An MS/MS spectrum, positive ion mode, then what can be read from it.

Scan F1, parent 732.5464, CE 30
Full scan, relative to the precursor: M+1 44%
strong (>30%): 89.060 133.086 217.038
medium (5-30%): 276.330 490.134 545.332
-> Likely formula C36H74O13 ([M+NH4]+, ion C36H78NO13+). Estimated probability 0.75. Observed at 1408 s.
Structure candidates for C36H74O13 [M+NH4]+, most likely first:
- CCCCCCCCCCCCOCCOCCOCCOCCOCCOCCOCCOCCOCCOCCOCCOCCO: 25%
- other: 75%
Peak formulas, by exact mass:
- 89.060 C4H9O2+
- 133.086 C6H13O3+

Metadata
Species: Caenorhabditis elegans
Mass spectrometer: Thermo Orbitrap ID-X Tribrid
Genotype: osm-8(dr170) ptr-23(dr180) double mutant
Method: positive mode lipidomics, C18
Medium: NGM plates with OP50, 51 mM NaCl
Time: day 1 adult
Material: whole worms (day 1 adults)
This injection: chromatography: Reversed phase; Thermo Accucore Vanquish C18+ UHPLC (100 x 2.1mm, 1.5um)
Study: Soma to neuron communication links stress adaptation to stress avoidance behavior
